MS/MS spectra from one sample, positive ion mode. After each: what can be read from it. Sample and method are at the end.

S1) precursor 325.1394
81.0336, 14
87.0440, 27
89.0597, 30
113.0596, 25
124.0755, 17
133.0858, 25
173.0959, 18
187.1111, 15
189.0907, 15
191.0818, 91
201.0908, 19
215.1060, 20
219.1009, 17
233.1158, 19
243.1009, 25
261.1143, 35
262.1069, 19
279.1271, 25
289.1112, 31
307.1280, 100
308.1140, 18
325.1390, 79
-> [M+H]+ of C15H20N2O6; probably Quinoxalinedione + 2Methyl +, Cc1cc2[nH]c(=O)c(=O)n(CC(O)C(O)C(O)CO)c2cc1C or a near isomer. Eluted at 225 s.
Peak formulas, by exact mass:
325.1390: C15H21N2O6+ precursor
307.1280: C15H19N2O5+ (loss of H2O)
262.1069: C14H16NO4+ (loss of CH5NO2)
219.1009: C13H15O3+
215.1060: C14H15O2+
201.0908: C13H13O2+
191.0818: C10H11N2O2+
189.0907: C12H13O2+
187.1111: C13H15O+
173.0959: C12H13O+
133.0858: C6H13O3+
124.0755: C7H10NO+
113.0596: C6H9O2+
89.0597: C4H9O2+
87.0440: C4H7O2+
81.0336: C5H5O+
Chance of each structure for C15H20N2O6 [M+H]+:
Quinoxalinedione + 2Methyl +, Cc1cc2[nH]c(=O)c(=O)n(CC(O)C(O)C(O)CO)c2cc1C (0.26)
none of these (0.74)

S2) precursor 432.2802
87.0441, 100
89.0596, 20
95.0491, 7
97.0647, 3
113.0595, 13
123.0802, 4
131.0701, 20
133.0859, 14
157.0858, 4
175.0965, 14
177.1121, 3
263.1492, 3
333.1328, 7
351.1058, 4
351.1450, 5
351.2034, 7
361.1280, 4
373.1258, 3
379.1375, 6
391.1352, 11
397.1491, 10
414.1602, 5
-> Likely Nonaethylene glycol, OCCOCCOCCOCCOCCOCCOCCOCCOCCO (C18H38O10, [M+NH4]+). Likely class: Organooxygen compounds. Eluted at 273 s.
Peak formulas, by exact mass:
175.0965: C8H15O4+
157.0858: C8H13O3+
133.0859: C6H13O3+ (piece *CCOCCOCCO)
131.0701: C6H11O3+
113.0595: C6H9O2+
95.0491: C6H7O+
89.0596: C4H9O2+ (piece *CCOCCO)
87.0441: C4H7O2+
Chance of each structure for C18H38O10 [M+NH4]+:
Nonaethylene glycol, OCCOCCOCCOCCOCCOCCOCCOCCOCCO (0.75)
none of these (0.25)

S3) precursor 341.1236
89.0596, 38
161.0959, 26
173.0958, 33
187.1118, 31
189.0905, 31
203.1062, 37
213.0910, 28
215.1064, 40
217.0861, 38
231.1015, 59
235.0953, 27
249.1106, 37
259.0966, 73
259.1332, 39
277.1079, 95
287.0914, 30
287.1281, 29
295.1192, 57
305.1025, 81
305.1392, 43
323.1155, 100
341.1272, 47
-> Ion C16H21O8+, likely [M+H]+ of C16H20O8; structure open. Eluted at 225 s.
Peak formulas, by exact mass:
305.1025: C16H17O6+ (loss of 2 H2O)
287.0914: C16H15O5+ (loss of 3 H2O)
259.0966: C15H15O4+ (loss of CH6O4)
231.1015: C14H15O3+
217.0861: C13H13O3+
215.1064: C14H15O2+
213.0910: C14H13O2+
203.1062: C13H15O2+
189.0905: C12H13O2+
187.1118: C13H15O+
173.0958: C12H13O+
161.0959: C11H13O+
89.0596: C4H9O2+

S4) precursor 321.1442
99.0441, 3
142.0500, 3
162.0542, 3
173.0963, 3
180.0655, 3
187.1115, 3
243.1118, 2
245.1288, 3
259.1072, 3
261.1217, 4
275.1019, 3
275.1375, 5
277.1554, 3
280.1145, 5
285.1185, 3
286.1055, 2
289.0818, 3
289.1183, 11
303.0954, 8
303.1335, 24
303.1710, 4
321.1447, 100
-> Ion C16H21N2O5+, likely [M+H]+ of C16H20N2O5; structure open. Eluted at 193 s.
Peak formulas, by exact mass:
321.1447: C16H21N2O5+ precursor
303.1335: C16H19N2O4+ (loss of H2O)
289.1183: C15H17N2O4+ (loss of CH4O)
277.1554: C15H21N2O3+ (loss of CO2)
275.1019: C14H15N2O4+ (loss of C2H6O)
259.1072: C14H15N2O3+ (loss of C2H6O2)
245.1288: C14H17N2O2+ (loss of C2H4O3)
243.1118: C14H15N2O2+ (loss of C2H6O3)
187.1115: C13H15O+
180.0655: C9H10NO3+
173.0963: C12H13O+
162.0542: C9H8NO2+
142.0500: C6H8NO3+
99.0441: C5H7O2+

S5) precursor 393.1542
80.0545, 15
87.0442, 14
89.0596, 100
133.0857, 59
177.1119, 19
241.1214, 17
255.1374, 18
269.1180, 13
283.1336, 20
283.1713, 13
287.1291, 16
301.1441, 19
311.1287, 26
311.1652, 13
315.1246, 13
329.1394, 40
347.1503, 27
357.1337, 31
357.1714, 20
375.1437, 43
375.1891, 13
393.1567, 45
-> Ion C20H25O8+, likely [M+H]+ of C20H24O8; structure open. Eluted at 307 s.
Peak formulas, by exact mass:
393.1567: C20H25O8+ precursor
375.1437: C20H23O7+ (loss of H2O)
357.1337: C20H21O6+ (loss of 2 H2O)
301.1441: C18H21O4+ (loss of C2H4O4)
283.1336: C18H19O3+
255.1374: C17H19O2+
241.1214: C16H17O2+
177.1119: C8H17O4+
133.0857: C6H13O3+
89.0596: C4H9O2+
87.0442: C4H7O2+

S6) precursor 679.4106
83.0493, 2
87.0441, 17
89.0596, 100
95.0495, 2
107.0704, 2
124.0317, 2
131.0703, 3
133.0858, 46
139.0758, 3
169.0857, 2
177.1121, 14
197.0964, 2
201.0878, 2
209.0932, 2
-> Likely HO-PEG15-OH, OCCOCCOCCOCCOCCOCCOCCOCCOCCOCCOCCOCCOCCOCCOCCO (C30H62O16, [M+H]+). Likely class: Organooxygen compounds. Eluted at 293 s.
Peak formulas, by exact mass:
177.1121: C8H17O4+ (piece *CCOCCOCCOCCO)
133.0858: C6H13O3+ (piece *CCOCCOCCO)
89.0596: C4H9O2+ (piece *CCOCCO)
87.0441: C4H7O2+
Chance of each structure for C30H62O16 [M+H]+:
HO-PEG15-OH, OCCOCCOCCOCCOCCOCCOCCOCCOCCOCCOCCOCCOCCOCCOCCO (0.86)
none of these (0.14)

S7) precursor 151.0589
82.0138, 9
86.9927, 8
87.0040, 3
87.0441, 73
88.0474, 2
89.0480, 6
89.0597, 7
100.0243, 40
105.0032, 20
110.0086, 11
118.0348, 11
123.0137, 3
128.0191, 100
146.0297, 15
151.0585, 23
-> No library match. No confident formula. Fragments with one fitting formula: 89.0597 C4H9O2+, 87.0441 C4H7O2+. Eluted at 50 s.

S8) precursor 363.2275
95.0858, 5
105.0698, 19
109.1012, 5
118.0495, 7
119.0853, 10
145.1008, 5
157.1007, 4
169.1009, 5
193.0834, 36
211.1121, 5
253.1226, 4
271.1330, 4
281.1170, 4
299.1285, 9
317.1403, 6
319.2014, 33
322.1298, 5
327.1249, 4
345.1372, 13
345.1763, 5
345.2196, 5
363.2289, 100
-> The ion is C20H31N2O4+. Eluted at 256 s.
Peak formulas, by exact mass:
363.2289: C20H31N2O4+ precursor
319.2014: C18H27N2O3+ (loss of C2H4O)
271.1330: C17H19O3+ (loss of C3H12N2O)
253.1226: C17H17O2+
169.1009: C13H13+
157.1007: C12H13+
145.1008: C11H13+
119.0853: C9H11+
118.0495: C4H8NO3+
109.1012: C8H13+
105.0698: C8H9+
95.0858: C7H11+

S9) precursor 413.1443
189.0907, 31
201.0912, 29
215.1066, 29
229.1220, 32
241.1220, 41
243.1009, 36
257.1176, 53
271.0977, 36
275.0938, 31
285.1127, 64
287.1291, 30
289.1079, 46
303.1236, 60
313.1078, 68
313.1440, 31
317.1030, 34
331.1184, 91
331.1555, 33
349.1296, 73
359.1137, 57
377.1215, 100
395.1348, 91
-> Ion C19H25O10+, likely [M+H]+ of C19H24O10; structure open. Eluted at 218 s.

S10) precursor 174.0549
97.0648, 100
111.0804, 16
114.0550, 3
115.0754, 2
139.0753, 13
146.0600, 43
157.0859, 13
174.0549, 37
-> Ion C10H8NO2+, likely [M+H]+ of C10H7NO2; structure open. Some main peaks are unassigned, so the spectrum may be mixed. Eluted at 175 s.

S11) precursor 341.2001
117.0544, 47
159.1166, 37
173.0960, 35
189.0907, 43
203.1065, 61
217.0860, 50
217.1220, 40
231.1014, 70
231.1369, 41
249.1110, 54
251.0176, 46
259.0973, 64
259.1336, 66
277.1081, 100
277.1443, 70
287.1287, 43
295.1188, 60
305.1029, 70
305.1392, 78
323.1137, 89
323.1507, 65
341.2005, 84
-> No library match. No confident formula. Fragments with one fitting formula: 159.1166 C12H15+, 117.0544 C5H9O3+. Eluted at 266 s.

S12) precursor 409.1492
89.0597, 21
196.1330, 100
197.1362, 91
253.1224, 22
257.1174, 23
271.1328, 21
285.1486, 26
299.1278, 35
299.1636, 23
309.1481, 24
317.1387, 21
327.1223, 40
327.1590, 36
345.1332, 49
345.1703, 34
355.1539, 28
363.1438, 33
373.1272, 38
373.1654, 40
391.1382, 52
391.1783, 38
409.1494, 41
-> The ion is C20H25O9+. This scan alone may not settle the call. Eluted at 309 s.
Peak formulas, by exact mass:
409.1494: C20H25O9+ precursor
391.1382: C20H23O8+ (loss of H2O)
373.1272: C20H21O7+ (loss of 2 H2O)
363.1438: C19H23O7+ (loss of CH2O2)
345.1332: C19H21O6+ (loss of CH2O2 + H2O)
327.1223: C19H19O5+ (loss of CH6O4)
317.1387: C18H21O5+ (loss of C2H4O4)
299.1278: C18H19O4+
285.1486: C18H21O3+
271.1328: C17H19O3+
257.1174: C16H17O3+
253.1224: C17H17O2+
89.0597: C4H9O2+

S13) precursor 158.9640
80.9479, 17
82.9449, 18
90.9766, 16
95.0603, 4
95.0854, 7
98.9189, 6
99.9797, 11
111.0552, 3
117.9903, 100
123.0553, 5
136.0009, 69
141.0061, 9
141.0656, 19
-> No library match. No confident formula. Eluted at 38 s.

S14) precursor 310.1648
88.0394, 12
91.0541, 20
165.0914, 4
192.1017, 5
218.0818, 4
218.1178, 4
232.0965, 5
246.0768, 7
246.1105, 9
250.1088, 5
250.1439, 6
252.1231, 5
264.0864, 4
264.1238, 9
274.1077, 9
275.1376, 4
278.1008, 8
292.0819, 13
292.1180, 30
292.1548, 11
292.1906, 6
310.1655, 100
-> The ion is C16H24NO5+. Eluted at 205 s.
Peak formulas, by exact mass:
310.1655: C16H24NO5+ precursor
292.1548: C16H22NO4+ (loss of H2O)
264.1238: C14H18NO4+ (loss of C2H6O)
252.1231: C13H18NO4+ (loss of C3H6O)
250.1439: C14H20NO3+ (loss of C2H4O2)
232.0965: C13H14NO3+ (loss of C3H10O2)
218.1178: C13H16NO2+ (loss of C3H8O3)
192.1017: C11H14NO2+
165.0914: C10H13O2+
91.0541: C7H7+
88.0394: C3H6NO2+

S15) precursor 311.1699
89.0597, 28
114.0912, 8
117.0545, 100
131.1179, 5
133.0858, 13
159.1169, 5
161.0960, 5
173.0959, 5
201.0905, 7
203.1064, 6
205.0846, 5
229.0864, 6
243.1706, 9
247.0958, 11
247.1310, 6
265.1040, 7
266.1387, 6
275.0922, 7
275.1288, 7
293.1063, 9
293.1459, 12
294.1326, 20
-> Tentatively COC(=O)COCCOCCOCCOCCOCCO or a related isomer (C13H26O8, [M+H]+). Eluted at 227 s.
Peak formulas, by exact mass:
161.0960: C11H13O+
159.1169: C12H15+
133.0858: C6H13O3+
117.0545: C5H9O3+
89.0597: C4H9O2+
Chance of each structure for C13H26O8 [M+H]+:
COC(=O)COCCOCCOCCOCCOCCO (0.21)
none of these (0.79)

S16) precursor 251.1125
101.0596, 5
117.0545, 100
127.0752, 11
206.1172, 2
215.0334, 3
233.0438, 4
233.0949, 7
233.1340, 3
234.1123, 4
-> Ion formula probably C10H19O7+. Eluted at 241 s.
Peak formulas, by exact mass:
127.0752: C7H11O2+
117.0545: C5H9O3+
101.0596: C5H9O2+

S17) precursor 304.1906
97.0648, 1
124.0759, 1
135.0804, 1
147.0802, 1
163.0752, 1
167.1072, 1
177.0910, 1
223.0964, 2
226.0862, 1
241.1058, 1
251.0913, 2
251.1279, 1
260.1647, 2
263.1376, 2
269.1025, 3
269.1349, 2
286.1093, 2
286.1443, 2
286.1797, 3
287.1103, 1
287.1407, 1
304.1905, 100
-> Ion formula probably C18H26NO3+. The call may need more than this one scan. Eluted at 229 s.
Peak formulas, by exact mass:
304.1905: C18H26NO3+ precursor
286.1797: C18H24NO2+ (loss of H2O)
260.1647: C16H22NO2+ (loss of C2H4O)
177.0910: C11H13O2+
167.1072: C10H15O2+
163.0752: C10H11O2+
147.0802: C10H11O+
135.0804: C9H11O+
124.0759: C7H10NO+
97.0648: C6H9O+

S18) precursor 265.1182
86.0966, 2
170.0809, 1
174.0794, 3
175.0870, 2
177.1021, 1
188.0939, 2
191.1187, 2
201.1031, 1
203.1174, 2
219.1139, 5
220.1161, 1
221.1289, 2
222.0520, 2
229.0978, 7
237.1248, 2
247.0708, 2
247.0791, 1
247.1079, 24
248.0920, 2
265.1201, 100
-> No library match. Formula candidates: C13H17N2O4+ (50% of fragment height). The first would be C13H16N2O4 as [M+H]+. Assuming C13H17N2O4+: main product ions: 248.0920 C13H14NO4+, 247.1079 C13H15N2O3+, 229.0978 C13H13N2O2+, 221.1289 C12H17N2O2+, 203.1174 C12H15N2O+, 177.1021 C10H13N2O+, 175.0870 C10H11N2O+, 170.0809 C8H12NO3+, 86.0966 C5H12N+. Losses from the precursor: H2O to 247.1079, 2 H2O to 229.0978. Eluted at 104 s.

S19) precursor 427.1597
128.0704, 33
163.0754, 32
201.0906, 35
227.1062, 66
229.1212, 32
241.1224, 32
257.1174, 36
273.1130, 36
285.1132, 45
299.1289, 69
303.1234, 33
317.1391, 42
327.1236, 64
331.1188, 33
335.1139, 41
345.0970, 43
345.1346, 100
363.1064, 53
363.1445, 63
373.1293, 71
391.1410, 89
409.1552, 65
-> Ion C20H27O10+, likely [M+H]+ of C20H26O10; structure open. Eluted at 229 s.

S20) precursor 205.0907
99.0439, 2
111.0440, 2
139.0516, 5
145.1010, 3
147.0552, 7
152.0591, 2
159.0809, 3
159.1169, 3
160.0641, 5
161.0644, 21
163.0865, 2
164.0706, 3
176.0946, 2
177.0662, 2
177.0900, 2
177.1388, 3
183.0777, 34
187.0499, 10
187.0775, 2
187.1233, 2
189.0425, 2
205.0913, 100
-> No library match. No confident formula. Fragments with one fitting formula: 159.1169 C12H15+, 145.1010 C11H13+. Eluted at 217 s.

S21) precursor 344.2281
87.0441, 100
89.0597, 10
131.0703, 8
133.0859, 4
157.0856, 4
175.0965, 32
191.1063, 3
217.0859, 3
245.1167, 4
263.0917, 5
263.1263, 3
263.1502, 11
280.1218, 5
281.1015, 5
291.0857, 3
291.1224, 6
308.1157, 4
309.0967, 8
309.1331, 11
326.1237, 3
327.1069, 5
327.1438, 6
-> Tentatively heptaethylene glycol, OCCOCCOCCOCCOCCOCCOCCO or a related isomer (C14H30O8, [M+NH4]+). Eluted at 242 s.
Peak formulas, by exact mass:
175.0965: C8H15O4+
133.0859: C6H13O3+
131.0703: C6H11O3+
89.0597: C4H9O2+
87.0441: C4H7O2+
Chance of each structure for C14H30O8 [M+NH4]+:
heptaethylene glycol, OCCOCCOCCOCCOCCOCCOCCO (0.34)
none of these (0.66)

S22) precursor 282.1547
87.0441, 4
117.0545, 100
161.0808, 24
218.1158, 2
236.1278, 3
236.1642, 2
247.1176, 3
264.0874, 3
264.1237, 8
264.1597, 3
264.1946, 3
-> Ion formula probably C11H24NO7+. Eluted at 240 s.
Peak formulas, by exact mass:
161.0808: C7H13O4+
117.0545: C5H9O3+

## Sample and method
Source given for the study: environmental samples
Instrument: Q Exactive
Study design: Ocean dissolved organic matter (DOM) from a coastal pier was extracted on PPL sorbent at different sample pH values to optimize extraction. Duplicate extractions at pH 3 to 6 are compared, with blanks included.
Preparation in this study: PPL solid-phase extraction of seawater DOM acidified to different pH; non-targeted LC-MS/MS on Q Exactive.
Sample metadata: material: seawater dissolved organic matter; treatment: sample pH 3 before extraction; setting: coastal pier, seawater; extract: PPL solid-phase extraction at pH 3
Data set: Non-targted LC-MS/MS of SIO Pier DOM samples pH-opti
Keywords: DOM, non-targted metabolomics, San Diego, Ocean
